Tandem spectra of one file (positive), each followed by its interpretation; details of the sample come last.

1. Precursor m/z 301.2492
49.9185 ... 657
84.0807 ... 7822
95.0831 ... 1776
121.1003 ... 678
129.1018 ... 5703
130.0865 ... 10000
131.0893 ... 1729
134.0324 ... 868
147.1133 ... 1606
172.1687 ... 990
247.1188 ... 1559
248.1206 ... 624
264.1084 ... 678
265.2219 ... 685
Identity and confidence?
Tentatively Lys-C10:0, CCCCCCCCCC(=O)NC(CCCCN)C(=O)O (C16H32N2O3, [M+H]+). Class: Carboxylic acids and derivatives. Retention time: 320 s.
Possible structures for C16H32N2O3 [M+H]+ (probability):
  62% Lys-C10:0, CCCCCCCCCC(=O)NC(CCCCN)C(=O)O
  38% not listed

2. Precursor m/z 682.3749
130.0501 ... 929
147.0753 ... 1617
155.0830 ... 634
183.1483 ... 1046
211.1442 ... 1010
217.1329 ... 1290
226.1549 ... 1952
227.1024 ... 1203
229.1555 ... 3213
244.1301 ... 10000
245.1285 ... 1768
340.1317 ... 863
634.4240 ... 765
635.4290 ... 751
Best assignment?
By mass alone: 147.0753 C5H11N2O3+, 130.0501 C5H8NO3+. Retention time: 313 s.

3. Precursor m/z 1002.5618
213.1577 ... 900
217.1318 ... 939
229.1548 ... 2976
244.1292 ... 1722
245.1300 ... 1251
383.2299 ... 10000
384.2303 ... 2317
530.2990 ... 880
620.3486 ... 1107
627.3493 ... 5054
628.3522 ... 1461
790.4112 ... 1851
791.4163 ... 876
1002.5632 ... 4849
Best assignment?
C52H76N9O11+; most likely C52H75N9O11 as [M+H]+. No structure assigned. Retention time: 318 s.

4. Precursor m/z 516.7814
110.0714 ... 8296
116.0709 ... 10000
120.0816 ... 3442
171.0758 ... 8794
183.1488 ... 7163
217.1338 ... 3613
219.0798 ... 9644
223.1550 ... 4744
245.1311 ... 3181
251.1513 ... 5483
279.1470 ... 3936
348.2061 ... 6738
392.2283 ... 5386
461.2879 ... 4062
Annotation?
By mass alone: 120.0816 C8H10N+, 116.0709 C5H10NO2+. Commonly read as 120.0816 (phenylalanine immonium), though other structures fit. Retention time: 304 s.

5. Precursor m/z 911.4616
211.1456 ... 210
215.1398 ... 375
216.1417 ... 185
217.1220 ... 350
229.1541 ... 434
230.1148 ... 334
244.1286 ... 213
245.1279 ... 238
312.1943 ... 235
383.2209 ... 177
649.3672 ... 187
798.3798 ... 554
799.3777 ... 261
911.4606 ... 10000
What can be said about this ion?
C46H64N8NaO10+; most likely C46H64N8O10 as [M+Na]+. No structure assigned. This ion alone may not settle the call. Retention time: 303 s.

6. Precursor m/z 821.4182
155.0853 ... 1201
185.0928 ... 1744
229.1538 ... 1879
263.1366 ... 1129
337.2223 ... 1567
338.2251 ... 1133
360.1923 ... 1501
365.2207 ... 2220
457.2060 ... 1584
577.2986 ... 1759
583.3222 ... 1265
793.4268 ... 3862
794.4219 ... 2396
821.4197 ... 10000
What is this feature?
Precursor loses CO to 793.4268. C41H57N8O10+; most likely C41H56N8O10 as [M+H]+. No structure assigned. This scan alone may not settle the call. Retention time: 343 s.

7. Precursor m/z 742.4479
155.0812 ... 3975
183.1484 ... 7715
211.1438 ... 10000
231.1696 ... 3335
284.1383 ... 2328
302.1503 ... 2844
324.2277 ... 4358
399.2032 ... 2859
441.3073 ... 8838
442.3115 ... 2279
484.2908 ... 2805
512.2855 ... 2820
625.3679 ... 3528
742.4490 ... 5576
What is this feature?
Tentatively CCC(C)C(NC(=O)C(NC(=O)C1CCCN1C(=O)C(Cc1ccccc1)NC(=O)C1CCCN1C(=O)CN)C(C)CC)C(=O)NC(C(=O)O)C(C)C or a related isomer (C38H59N7O8, [M+H]+). Class: Polypeptides. Retention time: 312 s.
Possible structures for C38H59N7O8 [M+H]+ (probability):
  42% CCC(C)C(NC(=O)C(NC(=O)C1CCCN1C(=O)C(Cc1ccccc1)NC(=O)C1CCCN1C(=O)CN)C(C)CC)C(=O)NC(C(=O)O)C(C)C
  12% CCC(C)C(NC(=O)C1CCCN1C(=O)C(Cc1ccccc1)NC(=O)C1CCCN1C(=O)CN)C(=O)NC(CC(C)C)C(=O)NC(C(=O)O)C(C)C
  46% not listed

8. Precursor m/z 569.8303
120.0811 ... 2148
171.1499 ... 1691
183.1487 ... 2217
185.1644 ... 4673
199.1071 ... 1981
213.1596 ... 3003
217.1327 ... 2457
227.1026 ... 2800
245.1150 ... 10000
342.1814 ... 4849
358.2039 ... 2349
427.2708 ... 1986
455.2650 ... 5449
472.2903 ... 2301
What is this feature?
By mass alone: 171.1499 C9H19N2O+, 120.0811 C8H10N+. Commonly read as 120.0811 (phenylalanine immonium), though other structures fit. Retention time: 314 s.

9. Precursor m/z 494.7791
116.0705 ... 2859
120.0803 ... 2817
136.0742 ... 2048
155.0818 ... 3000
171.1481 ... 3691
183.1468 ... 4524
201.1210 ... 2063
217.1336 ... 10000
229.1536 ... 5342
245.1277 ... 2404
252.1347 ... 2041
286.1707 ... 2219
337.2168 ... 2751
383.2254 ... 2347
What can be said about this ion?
By mass alone: 120.0803 C8H10N+, 116.0705 C5H10NO2+. Commonly read as 120.0803 (phenylalanine immonium), though other structures fit. Retention time: 305 s.

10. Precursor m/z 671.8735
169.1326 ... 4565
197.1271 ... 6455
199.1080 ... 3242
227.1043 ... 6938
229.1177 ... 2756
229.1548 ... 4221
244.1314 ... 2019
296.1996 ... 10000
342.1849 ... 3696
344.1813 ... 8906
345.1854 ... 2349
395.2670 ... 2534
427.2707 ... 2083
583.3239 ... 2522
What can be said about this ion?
Unassigned. Retention time: 328 s.

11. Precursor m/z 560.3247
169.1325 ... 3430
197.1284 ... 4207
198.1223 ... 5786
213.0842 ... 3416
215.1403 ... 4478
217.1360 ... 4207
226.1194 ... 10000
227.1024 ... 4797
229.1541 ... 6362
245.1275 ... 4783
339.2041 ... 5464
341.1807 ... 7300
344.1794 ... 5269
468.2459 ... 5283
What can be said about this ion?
Best ion formula, uncertain: C25H46N5O9+. This spectrum alone may not be enough to confirm it. Retention time: 306 s.

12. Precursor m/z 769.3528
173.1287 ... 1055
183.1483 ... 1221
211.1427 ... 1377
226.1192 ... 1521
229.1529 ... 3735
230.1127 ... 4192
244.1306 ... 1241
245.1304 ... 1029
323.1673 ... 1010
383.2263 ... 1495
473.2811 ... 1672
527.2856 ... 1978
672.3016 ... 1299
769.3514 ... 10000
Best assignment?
C39H50N6NaO9+; most likely C39H50N6O9 as [M+Na]+. No structure assigned. This ion alone may not settle the call. Retention time: 321 s.

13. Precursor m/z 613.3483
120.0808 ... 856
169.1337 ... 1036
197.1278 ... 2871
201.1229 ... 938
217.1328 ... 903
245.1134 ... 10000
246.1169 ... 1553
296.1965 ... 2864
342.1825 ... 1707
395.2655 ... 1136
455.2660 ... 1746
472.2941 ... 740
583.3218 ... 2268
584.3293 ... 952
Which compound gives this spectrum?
Best ion formula, uncertain: C29H49N4O10+. Retention time: 308 s.

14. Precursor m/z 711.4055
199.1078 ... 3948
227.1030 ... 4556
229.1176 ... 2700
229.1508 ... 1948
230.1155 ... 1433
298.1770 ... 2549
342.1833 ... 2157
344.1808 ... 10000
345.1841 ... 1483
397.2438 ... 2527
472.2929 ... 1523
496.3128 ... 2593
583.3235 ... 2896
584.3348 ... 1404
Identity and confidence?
Not annotated. Retention time: 327 s.

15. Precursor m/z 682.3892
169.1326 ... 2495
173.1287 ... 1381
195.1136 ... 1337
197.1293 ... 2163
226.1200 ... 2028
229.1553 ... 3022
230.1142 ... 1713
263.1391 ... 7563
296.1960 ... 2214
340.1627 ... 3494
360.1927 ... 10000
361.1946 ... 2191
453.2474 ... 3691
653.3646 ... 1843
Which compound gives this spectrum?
No confident match or formula. Retention time: 329 s.

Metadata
Organism or sample type: Staphylococcus aureus
Mass spectrometer: impact
Method: positive polarity, MS2
Time: 3.0 h
Strain: TCH1516
Medium: CA-MHB
Title: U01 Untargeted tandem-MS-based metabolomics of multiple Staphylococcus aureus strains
